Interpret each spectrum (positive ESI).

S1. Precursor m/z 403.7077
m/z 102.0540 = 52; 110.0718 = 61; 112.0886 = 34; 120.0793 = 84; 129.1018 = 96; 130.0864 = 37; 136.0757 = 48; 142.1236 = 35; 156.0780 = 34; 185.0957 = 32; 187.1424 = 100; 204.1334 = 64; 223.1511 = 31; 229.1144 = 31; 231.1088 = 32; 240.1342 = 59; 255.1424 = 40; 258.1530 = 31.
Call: By mass alone: 136.0757 C8H10NO+, 130.0864 C6H12NO2+, 102.0540 C4H8NO2+. Often a marker: 136.0757 (tyrosine immonium); isomers are possible. tR 3.8 min.

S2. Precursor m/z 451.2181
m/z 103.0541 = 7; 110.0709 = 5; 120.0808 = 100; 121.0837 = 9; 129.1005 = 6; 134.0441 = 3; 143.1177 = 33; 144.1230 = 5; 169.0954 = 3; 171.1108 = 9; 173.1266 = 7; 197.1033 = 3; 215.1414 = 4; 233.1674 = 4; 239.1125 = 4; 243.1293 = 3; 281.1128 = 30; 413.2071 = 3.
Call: Ion C21H31N4O7+, likely [M+H]+ of C21H30N4O7; structure open. tR 3.9 min.

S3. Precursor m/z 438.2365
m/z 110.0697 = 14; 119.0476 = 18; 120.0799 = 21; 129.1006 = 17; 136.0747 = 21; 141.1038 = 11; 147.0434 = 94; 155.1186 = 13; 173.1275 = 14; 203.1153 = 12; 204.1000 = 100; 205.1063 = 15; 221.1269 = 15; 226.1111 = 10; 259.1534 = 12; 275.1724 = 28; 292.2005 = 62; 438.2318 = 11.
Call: Tentatively Dicoumaroyl Spermidine, O=C(C=Cc1ccc(O)cc1)NCCCCNCCCNC(=O)C=Cc1ccc(O)cc1 (C25H31N3O4, [M+H]+). tR 3.9 min.
Structure candidates for C25H31N3O4 [M+H]+, most likely first: Dicoumaroyl Spermidine, O=C(C=Cc1ccc(O)cc1)NCCCCNCCCNC(=O)C=Cc1ccc(O)cc1: 0.54; O=C1CC(c2ccc(O)cc2)NCCCN(C(=O)C=Cc2ccc(O)cc2)CCCCN1: 0.14; something else: 0.32

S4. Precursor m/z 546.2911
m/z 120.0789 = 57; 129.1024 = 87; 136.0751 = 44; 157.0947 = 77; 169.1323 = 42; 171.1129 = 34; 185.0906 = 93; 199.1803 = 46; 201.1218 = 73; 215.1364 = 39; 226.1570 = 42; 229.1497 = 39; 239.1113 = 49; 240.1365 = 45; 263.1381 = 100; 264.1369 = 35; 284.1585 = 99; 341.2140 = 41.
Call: By mass alone: 129.1024 C6H13N2O+. tR 3.9 min.

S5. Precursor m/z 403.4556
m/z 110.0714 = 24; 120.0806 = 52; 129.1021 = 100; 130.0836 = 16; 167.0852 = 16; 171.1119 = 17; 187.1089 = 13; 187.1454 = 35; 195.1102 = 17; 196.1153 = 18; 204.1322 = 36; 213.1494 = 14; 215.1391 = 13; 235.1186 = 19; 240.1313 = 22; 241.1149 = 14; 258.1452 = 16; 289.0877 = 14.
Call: By mass alone: 120.0806 C8H10N+. Often a marker: 120.0806 (phenylalanine immonium); isomers are possible. tR 3.9 min.

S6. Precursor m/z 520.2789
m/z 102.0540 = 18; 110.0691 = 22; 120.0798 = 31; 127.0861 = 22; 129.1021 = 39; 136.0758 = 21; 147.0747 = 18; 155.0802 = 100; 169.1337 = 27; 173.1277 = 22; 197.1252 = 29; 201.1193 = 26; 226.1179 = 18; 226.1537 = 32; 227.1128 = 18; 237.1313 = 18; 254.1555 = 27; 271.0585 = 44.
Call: By mass alone: 169.1337 C9H17N2O+, 147.0747 C5H11N2O3+, 136.0758 C8H10NO+, 120.0798 C8H10N+, 102.0540 C4H8NO2+. Often a marker: 136.0758 (tyrosine immonium), 120.0798 (phenylalanine immonium); isomers are possible. tR 4.0 min.

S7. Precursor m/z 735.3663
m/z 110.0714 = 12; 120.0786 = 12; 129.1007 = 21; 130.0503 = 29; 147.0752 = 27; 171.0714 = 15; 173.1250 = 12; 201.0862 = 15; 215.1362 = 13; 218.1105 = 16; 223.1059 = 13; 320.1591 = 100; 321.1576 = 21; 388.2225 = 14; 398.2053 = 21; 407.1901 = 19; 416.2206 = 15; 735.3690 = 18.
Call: By mass alone: 147.0752 C5H11N2O3+. tR 4.0 min.

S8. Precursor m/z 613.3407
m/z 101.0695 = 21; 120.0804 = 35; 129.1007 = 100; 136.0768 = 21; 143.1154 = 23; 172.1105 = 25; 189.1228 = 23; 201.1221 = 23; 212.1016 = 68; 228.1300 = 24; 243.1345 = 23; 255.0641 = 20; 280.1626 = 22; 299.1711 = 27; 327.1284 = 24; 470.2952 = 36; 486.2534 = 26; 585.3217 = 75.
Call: By mass alone: 120.0804 C8H10N+, 101.0695 C4H9N2O+. Often a marker: 120.0804 (phenylalanine immonium); isomers are possible. tR 4.1 min.

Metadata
Sample origin: Mus musculus
Acquired on: maXis
Preparation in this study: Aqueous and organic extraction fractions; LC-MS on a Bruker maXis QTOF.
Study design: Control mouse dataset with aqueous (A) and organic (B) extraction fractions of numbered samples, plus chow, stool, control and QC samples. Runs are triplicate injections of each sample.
Extract: aqueous
Title: Mouse dataset
Accession: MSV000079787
